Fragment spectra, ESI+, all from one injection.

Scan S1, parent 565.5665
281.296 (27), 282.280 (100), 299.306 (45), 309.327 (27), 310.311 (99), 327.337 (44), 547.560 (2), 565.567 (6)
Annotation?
Tentatively N-[2-(hexadecanoylamino)ethyl]octadecanamide, CCCCCCCCCCCCCCCCCC(=O)NCCNC(=O)CCCCCCCCCCCCCCC or a related isomer (C36H72N2O2, [M+H]+). Likely class: Fatty Acyls. RT = 60.3 min.
Ranked candidates for C36H72N2O2 [M+H]+: N-[2-(hexadecanoylamino)ethyl]octadecanamide, CCCCCCCCCCCCCCCCCC(=O)NCCNC(=O)CCCCCCCCCCCCCCC (0.47) | other (0.53)
Peaks: 565.567 = C36H73N2O2+ (precursor) | 327.337 = C20H43N2O+ | 310.311 = C20H40NO+ | 309.327 = C20H41N2+ | 299.306 = C18H39N2O+ | 282.280 = C18H36NO+ | 281.296 = C18H37N2+

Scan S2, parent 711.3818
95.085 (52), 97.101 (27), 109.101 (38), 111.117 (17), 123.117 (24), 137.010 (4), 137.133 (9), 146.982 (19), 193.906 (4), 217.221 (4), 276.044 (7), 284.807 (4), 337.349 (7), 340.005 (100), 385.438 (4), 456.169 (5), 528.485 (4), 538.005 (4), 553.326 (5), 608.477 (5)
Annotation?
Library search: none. No formula scored well. Fragments with one fitting formula: 137.133 C10H17+, 123.117 C9H15+, 111.117 C8H15+, 109.101 C8H13+, 97.101 C7H13+, 95.085 C7H11+. RT = 60.9 min

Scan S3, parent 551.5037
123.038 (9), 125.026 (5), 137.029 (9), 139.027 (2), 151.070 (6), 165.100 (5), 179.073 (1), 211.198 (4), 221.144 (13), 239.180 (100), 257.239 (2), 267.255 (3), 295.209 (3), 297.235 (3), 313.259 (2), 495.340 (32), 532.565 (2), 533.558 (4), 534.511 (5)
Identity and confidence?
The ion is C35H67O4+. Likely class: Glycerolipids. This scan alone may not settle the call. RT = 61.0 min.
Peaks: 239.180 = C18H23+

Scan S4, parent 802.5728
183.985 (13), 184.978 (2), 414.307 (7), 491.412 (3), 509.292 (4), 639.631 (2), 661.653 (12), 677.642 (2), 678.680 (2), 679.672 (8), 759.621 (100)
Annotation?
Best ion formula, uncertain: C45H82NNaO7P+. This scan alone may not settle the call. Much of the strong signal is not assigned to this ion. RT = 61.1 min

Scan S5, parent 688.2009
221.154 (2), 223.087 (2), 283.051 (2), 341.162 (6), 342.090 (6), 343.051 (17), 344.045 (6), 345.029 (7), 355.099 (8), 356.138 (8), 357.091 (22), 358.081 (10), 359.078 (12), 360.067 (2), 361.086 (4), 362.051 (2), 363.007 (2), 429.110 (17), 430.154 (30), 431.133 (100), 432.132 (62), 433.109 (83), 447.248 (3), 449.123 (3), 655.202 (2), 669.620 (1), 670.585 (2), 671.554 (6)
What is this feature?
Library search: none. Candidate ion formulas, none certain: C29H39NO16P+ (97% of fragment height). RT = 61.2 min

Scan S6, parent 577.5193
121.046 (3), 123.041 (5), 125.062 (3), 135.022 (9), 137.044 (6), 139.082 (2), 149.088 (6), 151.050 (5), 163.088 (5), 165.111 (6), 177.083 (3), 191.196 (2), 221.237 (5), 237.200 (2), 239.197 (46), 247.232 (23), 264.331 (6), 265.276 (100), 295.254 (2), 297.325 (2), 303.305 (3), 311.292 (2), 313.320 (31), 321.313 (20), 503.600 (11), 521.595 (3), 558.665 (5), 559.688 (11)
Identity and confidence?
The ion is C37H69O4+. This scan alone may not settle the call. Much of the strong signal is not assigned to this ion. RT = 61.2 min

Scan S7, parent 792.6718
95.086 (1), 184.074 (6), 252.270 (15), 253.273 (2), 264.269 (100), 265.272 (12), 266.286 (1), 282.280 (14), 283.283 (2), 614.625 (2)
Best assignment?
Tentatively the lipid HexCer 42:2;O2 (C48H91NO8, [M+H-H2O]+). RT = 61.2 min.
Peaks: 282.280 = C18H36NO+ | 264.269 = C18H34N+ | 252.270 = C17H34N+

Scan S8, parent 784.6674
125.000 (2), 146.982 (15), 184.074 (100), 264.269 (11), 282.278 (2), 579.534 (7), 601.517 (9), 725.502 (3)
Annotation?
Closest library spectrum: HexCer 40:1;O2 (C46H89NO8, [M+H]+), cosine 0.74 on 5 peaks; too weak to name it. No formula scored well. RT = 61.3 min

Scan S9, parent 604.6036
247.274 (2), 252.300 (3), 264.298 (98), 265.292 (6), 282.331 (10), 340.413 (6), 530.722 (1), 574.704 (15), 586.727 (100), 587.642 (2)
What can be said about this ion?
The ion is C40H78NO2+. This scan alone may not settle the call. Much of the strong signal is not assigned to this ion. RT = 61.4 min

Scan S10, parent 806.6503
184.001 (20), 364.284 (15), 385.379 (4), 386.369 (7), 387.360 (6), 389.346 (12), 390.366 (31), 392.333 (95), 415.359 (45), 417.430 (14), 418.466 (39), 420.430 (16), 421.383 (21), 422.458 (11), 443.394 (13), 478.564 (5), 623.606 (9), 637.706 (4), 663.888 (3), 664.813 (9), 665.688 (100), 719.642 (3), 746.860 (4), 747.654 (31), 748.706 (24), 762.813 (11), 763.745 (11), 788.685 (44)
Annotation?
Best ion formula, uncertain: C46H89NNaO8+. This ion alone may not settle the call. RT = 61.5 min

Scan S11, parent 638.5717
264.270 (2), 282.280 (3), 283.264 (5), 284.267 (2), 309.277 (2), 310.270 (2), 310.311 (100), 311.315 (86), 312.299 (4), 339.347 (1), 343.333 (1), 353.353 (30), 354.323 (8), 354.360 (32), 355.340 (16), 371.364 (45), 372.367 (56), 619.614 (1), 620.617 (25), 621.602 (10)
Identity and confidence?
Best ion formula, uncertain: C39H76NO5+. RT = 61.5 min

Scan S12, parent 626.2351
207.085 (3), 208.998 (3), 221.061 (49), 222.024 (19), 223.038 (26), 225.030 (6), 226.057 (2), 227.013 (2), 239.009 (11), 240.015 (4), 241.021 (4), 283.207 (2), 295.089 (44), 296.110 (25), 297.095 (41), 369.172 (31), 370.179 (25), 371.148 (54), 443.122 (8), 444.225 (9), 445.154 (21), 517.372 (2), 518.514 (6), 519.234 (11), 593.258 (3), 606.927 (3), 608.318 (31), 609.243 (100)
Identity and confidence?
Likely siloxane background ion. This scan alone may not settle the call. RT = 61.6 min

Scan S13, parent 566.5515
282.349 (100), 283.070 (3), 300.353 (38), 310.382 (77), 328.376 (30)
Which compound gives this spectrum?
The ion is C36H72NO3+. This scan alone may not settle the call. Much of the strong signal is not assigned to this ion. RT = 61.7 min

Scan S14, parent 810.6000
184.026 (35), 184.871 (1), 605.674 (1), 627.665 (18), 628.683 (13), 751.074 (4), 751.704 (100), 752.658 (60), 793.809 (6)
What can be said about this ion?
Best ion formula, uncertain: C46H85NO8P+. Much of the strong signal is not assigned to this ion. RT = 61.8 min

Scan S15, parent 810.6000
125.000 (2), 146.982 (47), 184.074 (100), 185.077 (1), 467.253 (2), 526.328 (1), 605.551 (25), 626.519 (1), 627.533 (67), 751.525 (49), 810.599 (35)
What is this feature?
Tentatively the lipid PC 38:4 (C46H84NO8P, [M+H]+). This scan alone may not settle the call. RT = 61.8 min.
Peaks: 810.599 = C46H85NO8P+ (precursor) | 751.525 = C43H76O8P+ (loss of C3H9N) | 627.533 = C41H71O4+ | 605.551 = C39H73O4+ | 184.074 = C5H15NO4P+

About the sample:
Organism: Homo sapiens
Mass spectrometer: LTQ Orbitrap Velos
Preparation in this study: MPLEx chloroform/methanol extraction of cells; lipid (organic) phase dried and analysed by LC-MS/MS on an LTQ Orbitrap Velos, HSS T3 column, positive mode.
Time: 12 h
Method: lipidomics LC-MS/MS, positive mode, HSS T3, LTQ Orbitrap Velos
Material: primary lung fibroblasts
Treatment: icMERS-CoV infection
Study: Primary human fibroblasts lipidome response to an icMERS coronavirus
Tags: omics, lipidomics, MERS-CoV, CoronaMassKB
